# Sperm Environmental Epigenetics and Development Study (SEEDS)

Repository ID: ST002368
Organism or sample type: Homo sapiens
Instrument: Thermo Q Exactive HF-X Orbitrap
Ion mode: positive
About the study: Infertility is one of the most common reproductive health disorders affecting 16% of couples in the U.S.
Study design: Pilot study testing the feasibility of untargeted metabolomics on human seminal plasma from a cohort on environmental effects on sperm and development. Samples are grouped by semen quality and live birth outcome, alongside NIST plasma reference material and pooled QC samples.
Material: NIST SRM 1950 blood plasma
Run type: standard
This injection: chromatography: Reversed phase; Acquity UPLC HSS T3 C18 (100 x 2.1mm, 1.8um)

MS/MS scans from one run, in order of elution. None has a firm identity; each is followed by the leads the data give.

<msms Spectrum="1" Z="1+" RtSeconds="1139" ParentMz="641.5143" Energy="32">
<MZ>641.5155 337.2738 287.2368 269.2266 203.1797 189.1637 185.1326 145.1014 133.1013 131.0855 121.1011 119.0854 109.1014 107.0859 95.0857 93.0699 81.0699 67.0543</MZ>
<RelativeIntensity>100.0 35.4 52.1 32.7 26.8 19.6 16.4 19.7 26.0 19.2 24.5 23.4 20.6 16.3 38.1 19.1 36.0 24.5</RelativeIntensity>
<label>"C41H69O5+ precursor" "C21H37O3+" "C20H31O+" "C20H29+" "C15H23+" "C14H21+" "C14H17+" "C11H13+" "C10H13+" "C10H11+" "C9H13+" "C9H11+" "C8H13+" "C8H11+" "C7H11+" "C7H9+" "C6H9+" "C5H7+"</label>
</msms>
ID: Best ion formula, uncertain: C41H69O5+.

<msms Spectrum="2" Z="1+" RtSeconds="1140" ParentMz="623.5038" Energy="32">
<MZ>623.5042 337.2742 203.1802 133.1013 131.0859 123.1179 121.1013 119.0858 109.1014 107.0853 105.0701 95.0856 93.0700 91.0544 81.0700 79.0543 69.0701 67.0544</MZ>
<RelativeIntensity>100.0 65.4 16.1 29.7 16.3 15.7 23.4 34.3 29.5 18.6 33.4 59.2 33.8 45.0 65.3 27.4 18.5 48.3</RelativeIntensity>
<label>"C41H67O4+ precursor" "C21H37O3+" "C15H23+" "C10H13+" "C10H11+" "C9H15+" "C9H13+" "C9H11+" "C8H13+" "C8H11+" "C8H9+" "C7H11+" "C7H9+" "C7H7+" "C6H9+" "C6H7+" "C5H9+" "C5H7+"</label>
</msms>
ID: Best ion formula, uncertain: C41H67O4+.

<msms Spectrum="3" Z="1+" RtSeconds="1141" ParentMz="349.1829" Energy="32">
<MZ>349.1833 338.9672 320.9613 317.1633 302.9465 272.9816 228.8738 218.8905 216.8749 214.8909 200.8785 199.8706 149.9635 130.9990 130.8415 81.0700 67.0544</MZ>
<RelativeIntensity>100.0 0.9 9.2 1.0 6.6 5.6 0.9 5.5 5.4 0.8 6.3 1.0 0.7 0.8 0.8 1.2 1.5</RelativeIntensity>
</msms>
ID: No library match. No confident formula. Fragments with one fitting formula: 81.0700 C6H9+, 67.0544 C5H7+. The spectrum may be mixed.

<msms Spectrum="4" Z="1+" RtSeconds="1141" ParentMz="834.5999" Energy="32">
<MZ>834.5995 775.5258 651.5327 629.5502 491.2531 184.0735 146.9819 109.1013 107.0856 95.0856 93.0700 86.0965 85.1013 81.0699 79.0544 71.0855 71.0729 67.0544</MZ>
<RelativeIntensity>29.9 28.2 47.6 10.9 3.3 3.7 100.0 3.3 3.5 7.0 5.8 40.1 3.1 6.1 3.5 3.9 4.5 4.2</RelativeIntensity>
<label>"C46H86NNaO8P+ precursor" "C43H77NaO8P+ (loss of C3H9N)" "" "" "" "" "C2H5NaO4P+" "" "" "C7H11+" "C7H9+" "C5H12N+" "" "C6H9+" "" "" "" "C5H7+"</label>
</msms>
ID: Likely formula C46H86NO8P ([M+Na]+, ion C46H86NNaO8P+).

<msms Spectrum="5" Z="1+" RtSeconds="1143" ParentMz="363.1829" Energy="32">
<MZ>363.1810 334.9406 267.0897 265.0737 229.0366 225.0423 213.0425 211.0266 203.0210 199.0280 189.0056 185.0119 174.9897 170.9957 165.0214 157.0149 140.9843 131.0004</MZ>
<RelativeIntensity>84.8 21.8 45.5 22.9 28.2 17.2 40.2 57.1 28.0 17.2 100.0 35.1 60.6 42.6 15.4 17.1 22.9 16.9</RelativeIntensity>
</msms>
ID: Likely metal adduct ion.

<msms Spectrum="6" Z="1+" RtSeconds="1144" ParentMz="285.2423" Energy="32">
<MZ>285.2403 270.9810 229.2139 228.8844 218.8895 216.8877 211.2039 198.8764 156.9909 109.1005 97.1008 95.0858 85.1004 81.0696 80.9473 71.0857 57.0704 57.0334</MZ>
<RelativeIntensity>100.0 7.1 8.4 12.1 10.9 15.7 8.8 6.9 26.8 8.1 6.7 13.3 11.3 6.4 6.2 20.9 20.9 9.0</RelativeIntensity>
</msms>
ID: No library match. No confident formula. Fragments with one fitting formula: 97.1008 C7H13+, 95.0858 C7H11+, 81.0696 C6H9+, 71.0857 C5H11+, 57.0704 C4H9+, 57.0334 C3H5O+.

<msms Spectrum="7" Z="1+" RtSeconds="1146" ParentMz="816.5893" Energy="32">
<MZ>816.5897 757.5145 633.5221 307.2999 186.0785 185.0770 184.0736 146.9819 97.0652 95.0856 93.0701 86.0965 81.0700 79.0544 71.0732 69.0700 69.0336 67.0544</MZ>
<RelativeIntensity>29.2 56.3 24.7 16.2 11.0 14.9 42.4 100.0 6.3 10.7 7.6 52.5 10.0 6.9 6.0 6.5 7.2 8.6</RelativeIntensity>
<label>"C46H84NNaO7P+ precursor" "C43H75NaO7P+ (loss of C3H9N)" "" "C21H39O+" "" "" "" "C2H5NaO4P+" "C6H9O+" "C7H11+" "C7H9+" "C5H12N+" "C6H9+" "C6H7+" "" "C5H9+" "C4H5O+" "C5H7+"</label>
</msms>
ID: Best ion formula, uncertain: C46H84NNaO7P+.

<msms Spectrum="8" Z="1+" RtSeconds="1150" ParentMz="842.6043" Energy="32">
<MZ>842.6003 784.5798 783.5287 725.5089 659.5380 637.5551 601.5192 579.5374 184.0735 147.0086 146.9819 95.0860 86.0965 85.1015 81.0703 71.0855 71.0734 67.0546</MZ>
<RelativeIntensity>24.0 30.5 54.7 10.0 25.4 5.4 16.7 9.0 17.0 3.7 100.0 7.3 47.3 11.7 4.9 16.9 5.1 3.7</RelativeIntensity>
<label>"C48H86NNaO7P+ precursor" "C48H81O6P+•" "C45H77NaO7P+ (loss of C3H9N)" "" "" "" "" "" "" "" "C2H5NaO4P+" "C7H11+" "C5H12N+" "C6H13+" "C6H9+" "C5H11+" "" ""</label>
</msms>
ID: Likely formula C48H86NO7P ([M+Na]+, ion C48H86NNaO7P+). This scan alone may not settle the call.

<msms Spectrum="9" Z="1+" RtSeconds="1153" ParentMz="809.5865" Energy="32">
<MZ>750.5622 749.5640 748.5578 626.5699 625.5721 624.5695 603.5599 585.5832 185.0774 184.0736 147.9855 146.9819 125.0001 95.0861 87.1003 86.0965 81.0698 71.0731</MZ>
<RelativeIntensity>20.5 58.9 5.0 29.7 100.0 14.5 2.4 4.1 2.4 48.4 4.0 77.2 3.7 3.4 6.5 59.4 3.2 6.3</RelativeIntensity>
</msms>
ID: A weak lead: PC 36:2, C44H84NO8P, [M+Na]+. The selected precursor is its M+1 isotope peak.

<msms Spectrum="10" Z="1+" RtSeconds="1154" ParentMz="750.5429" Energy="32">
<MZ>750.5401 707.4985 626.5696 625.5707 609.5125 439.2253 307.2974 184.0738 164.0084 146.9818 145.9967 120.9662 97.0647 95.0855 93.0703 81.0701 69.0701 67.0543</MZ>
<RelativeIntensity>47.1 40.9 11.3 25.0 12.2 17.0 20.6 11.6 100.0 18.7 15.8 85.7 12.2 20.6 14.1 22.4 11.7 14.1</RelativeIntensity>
<label>"C41H78NNaO7P+ precursor" "C39H73NaO7P+ (loss of C2H5N)" "" "C39H78O3P+" "" "" "C19H40NaO+" "" "C2H8NNaO4P+" "C2H5NaO4P+" "" "" "C6H9O+" "C7H11+" "C7H9+" "C6H9+" "C5H9+" "C5H7+"</label>
</msms>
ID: Likely formula C41H78NO7P ([M+Na]+, ion C41H78NNaO7P+).

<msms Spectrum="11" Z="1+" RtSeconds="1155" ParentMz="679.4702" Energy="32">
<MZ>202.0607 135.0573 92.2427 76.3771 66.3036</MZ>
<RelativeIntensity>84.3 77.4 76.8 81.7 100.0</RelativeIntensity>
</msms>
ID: Ion formula C41H68KO5+; adduct and structure open. Another ion of the same compound would help confirm this.

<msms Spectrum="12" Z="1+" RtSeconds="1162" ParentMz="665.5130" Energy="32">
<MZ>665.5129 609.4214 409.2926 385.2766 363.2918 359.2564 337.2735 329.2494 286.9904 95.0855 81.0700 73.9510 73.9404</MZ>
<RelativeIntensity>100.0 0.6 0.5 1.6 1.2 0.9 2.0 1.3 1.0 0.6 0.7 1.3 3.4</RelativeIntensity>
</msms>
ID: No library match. No confident formula. Fragments with one fitting formula: 95.0855 C7H11+, 81.0700 C6H9+.

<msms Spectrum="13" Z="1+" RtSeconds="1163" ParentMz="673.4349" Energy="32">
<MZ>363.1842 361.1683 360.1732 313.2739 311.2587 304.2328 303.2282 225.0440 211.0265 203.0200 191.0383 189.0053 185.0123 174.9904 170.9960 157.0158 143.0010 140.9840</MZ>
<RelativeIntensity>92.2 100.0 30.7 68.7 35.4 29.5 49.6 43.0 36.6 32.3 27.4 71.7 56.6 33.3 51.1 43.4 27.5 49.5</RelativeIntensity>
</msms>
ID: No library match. No confident formula.

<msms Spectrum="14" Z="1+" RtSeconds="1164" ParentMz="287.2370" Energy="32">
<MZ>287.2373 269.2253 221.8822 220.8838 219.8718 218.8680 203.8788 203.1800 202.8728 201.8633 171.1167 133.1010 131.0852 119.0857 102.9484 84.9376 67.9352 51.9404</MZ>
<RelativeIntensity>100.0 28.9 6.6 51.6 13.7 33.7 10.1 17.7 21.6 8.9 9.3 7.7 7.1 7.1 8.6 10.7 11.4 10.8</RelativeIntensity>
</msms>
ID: Best ion formula, uncertain: C20H31O+. The call may need more than this one scan. Some main peaks are unassigned, so the spectrum may be mixed.

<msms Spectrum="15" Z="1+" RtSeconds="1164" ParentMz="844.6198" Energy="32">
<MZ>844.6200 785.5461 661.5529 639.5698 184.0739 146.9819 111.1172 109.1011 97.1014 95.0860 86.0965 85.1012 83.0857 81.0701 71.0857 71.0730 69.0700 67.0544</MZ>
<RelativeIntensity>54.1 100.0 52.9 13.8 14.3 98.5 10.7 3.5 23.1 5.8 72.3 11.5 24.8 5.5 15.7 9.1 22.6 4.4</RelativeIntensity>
<label>"C48H88NNaO7P+ precursor" "C45H79NaO7P+ (loss of C3H9N)" "" "" "" "C2H5NaO4P+" "C8H15+" "" "C7H13+" "C7H11+" "C5H12N+" "C6H13+" "C6H11+" "C6H9+" "C5H11+" "" "C5H9+" "C5H7+"</label>
</msms>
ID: Likely formula C48H88NO7P ([M+Na]+, ion C48H88NNaO7P+).

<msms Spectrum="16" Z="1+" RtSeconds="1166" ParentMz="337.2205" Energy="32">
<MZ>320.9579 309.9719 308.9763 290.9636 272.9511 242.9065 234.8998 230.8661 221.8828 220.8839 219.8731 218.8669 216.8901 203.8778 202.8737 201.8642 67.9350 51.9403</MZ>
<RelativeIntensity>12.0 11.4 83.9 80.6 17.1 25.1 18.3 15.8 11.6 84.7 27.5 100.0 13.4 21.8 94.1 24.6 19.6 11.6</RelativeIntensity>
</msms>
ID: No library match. No confident formula. The spectrum may be mixed.

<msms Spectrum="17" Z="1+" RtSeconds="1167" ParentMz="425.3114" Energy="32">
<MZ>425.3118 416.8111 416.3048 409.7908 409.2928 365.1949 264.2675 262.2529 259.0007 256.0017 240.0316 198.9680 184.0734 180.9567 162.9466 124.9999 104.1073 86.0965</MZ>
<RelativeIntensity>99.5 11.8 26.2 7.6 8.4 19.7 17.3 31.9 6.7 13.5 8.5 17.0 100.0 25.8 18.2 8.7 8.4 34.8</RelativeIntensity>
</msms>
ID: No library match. No confident formula. Fragments with one fitting formula: 104.1073 C5H14NO+, 86.0965 C5H12N+.

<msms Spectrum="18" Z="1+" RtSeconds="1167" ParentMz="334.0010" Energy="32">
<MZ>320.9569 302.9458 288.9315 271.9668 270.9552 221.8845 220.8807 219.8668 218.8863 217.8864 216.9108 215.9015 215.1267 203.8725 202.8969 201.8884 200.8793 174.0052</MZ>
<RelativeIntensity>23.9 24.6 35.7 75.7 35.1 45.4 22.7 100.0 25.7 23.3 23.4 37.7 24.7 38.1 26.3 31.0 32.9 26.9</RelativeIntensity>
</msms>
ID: Likely inorganic or metal-containing ion.

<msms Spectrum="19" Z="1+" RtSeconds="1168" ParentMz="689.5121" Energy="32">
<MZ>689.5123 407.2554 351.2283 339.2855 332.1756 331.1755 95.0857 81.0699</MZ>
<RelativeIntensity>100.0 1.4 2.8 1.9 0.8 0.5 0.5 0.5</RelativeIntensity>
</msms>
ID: Best ion formula, uncertain: C38H74O8P+. This scan alone may not settle the call.

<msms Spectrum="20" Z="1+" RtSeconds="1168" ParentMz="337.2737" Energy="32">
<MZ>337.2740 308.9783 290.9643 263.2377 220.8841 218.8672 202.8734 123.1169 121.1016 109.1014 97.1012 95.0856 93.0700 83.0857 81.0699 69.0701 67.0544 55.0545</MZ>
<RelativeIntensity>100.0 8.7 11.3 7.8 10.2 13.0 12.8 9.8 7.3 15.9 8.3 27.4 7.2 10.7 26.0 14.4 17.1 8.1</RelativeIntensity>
<label>"C21H37O3+ precursor" "" "" "C18H31O+ (loss of C3H6O2)" "" "" "" "C9H15+" "C9H13+" "C8H13+" "C7H13+" "C7H11+" "C7H9+" "C6H11+" "C6H9+" "C5H9+" "C5H7+" "C4H7+"</label>
</msms>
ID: Probably MG 18:2, C21H38O4, as [M+H-H2O]+. The spectrum may be mixed.

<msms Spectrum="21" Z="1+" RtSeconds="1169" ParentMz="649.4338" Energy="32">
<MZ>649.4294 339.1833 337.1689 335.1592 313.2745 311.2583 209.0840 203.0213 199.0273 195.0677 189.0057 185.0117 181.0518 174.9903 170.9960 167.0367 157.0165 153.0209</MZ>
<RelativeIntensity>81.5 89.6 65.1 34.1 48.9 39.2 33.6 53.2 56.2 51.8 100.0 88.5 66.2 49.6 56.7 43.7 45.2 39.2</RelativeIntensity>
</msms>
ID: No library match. Ranked ion formulas (unconfirmed): C36H62N2O6P+ 0.13.

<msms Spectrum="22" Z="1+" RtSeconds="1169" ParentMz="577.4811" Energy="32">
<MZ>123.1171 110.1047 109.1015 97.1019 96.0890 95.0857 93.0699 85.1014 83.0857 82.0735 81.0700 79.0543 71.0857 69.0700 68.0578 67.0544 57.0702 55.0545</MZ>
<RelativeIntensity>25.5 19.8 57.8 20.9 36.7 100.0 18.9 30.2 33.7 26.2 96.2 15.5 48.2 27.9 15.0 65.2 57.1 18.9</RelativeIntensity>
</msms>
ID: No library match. Ranked ion formulas (unconfirmed): C36H65O5+ 0.29. Fragments with one fitting formula: 123.1171 C9H15+, 109.1015 C8H13+, 95.0857 C7H11+, 93.0699 C7H9+, 85.1014 C6H13+, 83.0857 C6H11+, 81.0700 C6H9+, 79.0543 C6H7+, 71.0857 C5H11+, 69.0700 C5H9+, 67.0544 C5H7+, 57.0702 C4H9+, 55.0545 C4H7+.

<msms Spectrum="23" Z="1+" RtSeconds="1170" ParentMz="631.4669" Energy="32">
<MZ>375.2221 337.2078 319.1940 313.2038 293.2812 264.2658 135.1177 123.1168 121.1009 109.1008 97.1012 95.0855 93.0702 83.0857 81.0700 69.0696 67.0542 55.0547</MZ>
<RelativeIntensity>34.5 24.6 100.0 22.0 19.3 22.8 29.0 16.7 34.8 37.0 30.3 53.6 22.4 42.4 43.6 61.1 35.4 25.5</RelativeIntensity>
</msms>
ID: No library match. No confident formula. Fragments with one fitting formula: 123.1168 C9H15+, 121.1009 C9H13+, 109.1008 C8H13+, 97.1012 C7H13+, 95.0855 C7H11+, 93.0702 C7H9+, 83.0857 C6H11+, 81.0700 C6H9+, 69.0696 C5H9+, 67.0542 C5H7+, 55.0547 C4H7+.
